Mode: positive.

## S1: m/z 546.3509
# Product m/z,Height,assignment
91.0524,3,
104.0256,3,
104.1021,10,
105.0603,2,
109.0939,3,
124.9962,5,
133.1024,3,
149.1274,3,
178.1321,3,
265.1886,3,
269.2007,2,
286.8111,3,
301.8081,3,
321.2586,6,
327.0422,3,
339.2540,8,C20H35O4+
340.2593,5,
354.7961,3,
387.3130,2,
397.1836,2,
413.9384,3,
414.2957,100,
414.7522,2,
415.3002,33,
416.3083,5,
432.3113,11,
433.3053,3,
436.8630,2,
450.3109,3,
485.2355,3,
487.2556,3,
495.7996,2,
513.7272,2,
525.7527,2,
528.3464,7,
531.2162,2,
ID: A weak lead: LPC 18:0, C26H54NO7P, [M+Na]+. This scan alone may not settle the call. tR 15.4 min.

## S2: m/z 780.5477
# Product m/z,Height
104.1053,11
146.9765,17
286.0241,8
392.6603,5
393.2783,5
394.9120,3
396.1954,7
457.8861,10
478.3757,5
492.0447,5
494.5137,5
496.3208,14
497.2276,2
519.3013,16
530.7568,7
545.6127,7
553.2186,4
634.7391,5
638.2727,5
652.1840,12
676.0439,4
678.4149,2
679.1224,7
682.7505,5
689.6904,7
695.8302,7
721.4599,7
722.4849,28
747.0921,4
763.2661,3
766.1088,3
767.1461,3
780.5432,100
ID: A weak lead: PC 34:2, C42H80NO8P, [M+Na]+. tR 15.4 min.

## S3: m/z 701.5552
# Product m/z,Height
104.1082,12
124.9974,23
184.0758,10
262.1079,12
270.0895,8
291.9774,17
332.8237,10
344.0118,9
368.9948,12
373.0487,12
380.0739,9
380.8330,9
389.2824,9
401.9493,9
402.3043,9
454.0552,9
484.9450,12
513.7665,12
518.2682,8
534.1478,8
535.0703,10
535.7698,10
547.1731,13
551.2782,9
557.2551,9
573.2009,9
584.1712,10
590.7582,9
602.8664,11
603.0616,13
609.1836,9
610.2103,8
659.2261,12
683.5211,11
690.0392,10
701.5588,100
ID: A weak lead: SM 34:2;O2, C39H77N2O6P, [M+H]+. tR 15.4 min.

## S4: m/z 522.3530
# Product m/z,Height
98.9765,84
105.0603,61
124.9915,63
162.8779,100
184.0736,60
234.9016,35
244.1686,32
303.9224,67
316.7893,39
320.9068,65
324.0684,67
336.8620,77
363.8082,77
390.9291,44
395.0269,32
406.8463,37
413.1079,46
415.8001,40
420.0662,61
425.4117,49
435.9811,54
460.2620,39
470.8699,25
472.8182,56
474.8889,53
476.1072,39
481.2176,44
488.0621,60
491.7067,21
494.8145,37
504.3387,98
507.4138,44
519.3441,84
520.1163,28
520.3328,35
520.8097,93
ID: Ion formula probably C26H53NO7P+. Much of the strong signal is not assigned to this ion. tR 15.5 min.

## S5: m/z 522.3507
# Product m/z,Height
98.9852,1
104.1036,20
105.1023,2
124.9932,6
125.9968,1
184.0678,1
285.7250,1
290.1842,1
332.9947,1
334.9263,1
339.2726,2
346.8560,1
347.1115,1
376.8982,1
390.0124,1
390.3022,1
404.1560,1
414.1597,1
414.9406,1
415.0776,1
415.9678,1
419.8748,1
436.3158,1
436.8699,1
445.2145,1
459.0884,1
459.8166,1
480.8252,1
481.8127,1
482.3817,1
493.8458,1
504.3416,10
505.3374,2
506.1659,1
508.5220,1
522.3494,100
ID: Ion formula probably C26H53NO7P+. tR 15.7 min.

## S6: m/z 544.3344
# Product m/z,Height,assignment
104.1032,9,
189.1233,2,
274.0682,3,
279.2089,2,
282.2787,2,
283.0450,2,
285.1552,2,
290.9619,3,
307.9193,2,
313.9141,2,
314.9710,2,
321.2597,2,
339.2563,2,
346.0398,2,
360.8203,2,
369.1751,3,
378.2993,2,
405.2104,3,
413.2827,3,
414.0853,2,
414.2955,100,
415.0858,2,
415.2856,3,
432.3004,24,
433.2994,4,C21H47NaO5P+ loss of C5H5NO2
433.4344,2,
464.9919,3,
478.3909,2,
485.2514,21,
485.3921,2,
485.9639,2,
486.4105,2,
505.0899,2,
522.8540,2,
523.1313,2,
544.3347,26,C26H52NNaO7P+ (precursor)
ID: A weak lead: LPC 18:1, C26H52NO7P, [M+Na]+. This scan alone may not settle the call. tR 15.7 min.

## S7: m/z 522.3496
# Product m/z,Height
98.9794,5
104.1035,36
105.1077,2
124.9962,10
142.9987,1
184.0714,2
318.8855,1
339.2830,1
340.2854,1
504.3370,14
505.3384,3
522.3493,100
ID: Ion formula C26H53NO7P+; adduct and structure open. tR 15.8 min.

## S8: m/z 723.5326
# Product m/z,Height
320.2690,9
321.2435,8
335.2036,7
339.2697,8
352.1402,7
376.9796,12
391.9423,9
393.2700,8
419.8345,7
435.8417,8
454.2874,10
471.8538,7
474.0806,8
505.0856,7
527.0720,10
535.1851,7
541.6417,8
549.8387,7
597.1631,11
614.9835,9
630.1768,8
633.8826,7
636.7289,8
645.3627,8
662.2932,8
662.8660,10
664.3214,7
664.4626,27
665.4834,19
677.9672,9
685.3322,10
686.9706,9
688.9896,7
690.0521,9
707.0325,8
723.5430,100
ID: Ion formula probably C39H77N2NaO6P+. This ion alone may not settle the call. tR 16.0 min.

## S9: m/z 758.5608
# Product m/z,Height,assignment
104.1082,1,C5H14NO+
124.9985,6,C2H6O4P+
184.0724,6,C5H15NO4P+
756.5381,1,
758.5599,100,C42H81NO8P+ (precursor)
ID: C42H81NO8P+; most likely C42H80NO8P as [M+H]+. No structure assigned. Class: Glycerophospholipids. tR 16.2 min.

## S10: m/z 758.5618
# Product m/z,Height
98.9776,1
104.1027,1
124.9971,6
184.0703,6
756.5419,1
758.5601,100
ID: Ion formula probably C42H81NO8P+. This scan alone may not settle the call. tR 16.3 min.

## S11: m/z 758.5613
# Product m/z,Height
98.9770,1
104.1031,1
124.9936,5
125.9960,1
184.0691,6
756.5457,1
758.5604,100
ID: Ion formula C42H81NO8P+; adduct and structure open. tR 16.4 min.

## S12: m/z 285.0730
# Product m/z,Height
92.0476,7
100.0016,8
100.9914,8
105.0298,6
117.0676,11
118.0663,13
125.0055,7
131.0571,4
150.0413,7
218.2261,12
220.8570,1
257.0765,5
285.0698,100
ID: Mass differences fit CO to 257.0765. Low-mass fragments fit 100.0016 C3H2NO3+. tR 16.4 min.

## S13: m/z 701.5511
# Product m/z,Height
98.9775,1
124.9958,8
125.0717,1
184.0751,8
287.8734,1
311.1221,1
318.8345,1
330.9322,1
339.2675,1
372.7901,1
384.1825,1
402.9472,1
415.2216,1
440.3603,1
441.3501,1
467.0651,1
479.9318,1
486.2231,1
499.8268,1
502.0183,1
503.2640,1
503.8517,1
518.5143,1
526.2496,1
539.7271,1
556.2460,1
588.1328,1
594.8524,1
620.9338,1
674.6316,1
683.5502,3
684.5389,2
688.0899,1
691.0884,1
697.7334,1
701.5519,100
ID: Ion formula probably C39H78N2O6P+. This scan alone may not settle the call. tR 16.5 min.

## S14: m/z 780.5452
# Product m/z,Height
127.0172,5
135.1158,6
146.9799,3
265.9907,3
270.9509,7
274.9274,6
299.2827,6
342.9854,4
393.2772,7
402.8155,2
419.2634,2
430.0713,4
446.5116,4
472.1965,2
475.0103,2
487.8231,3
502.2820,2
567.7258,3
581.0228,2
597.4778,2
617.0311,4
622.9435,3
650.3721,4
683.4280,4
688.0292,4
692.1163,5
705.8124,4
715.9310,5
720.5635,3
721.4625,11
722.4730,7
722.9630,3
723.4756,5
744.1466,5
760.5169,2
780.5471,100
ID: Ion formula probably C42H80NNaO8P+. This ion alone may not settle the call. tR 16.5 min.

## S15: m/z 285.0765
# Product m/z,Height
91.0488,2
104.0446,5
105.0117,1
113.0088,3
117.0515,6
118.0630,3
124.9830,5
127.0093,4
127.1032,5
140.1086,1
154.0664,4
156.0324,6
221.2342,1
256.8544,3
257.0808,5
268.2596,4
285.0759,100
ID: Mass differences fit CO to 257.0808, C5H7NO3 to 156.0324. tR 16.5 min.

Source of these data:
Organism or sample type: Homo sapiens
Acquired on: micrOTOF-Q II
Preparation in this study: Venous blood extracted with acetonitrile-methanol (1:1); reverse phase C18 LC, electrospray positive mode on a micrOTOF-Q II.
Sample: material: blood; clinical group: COVID-19 (SARS-CoV-2), hospitalized; method: reverse phase C18, ESI positive, micrOTOF-Q II; extract: acetonitrile-methanol (1:1)
Project: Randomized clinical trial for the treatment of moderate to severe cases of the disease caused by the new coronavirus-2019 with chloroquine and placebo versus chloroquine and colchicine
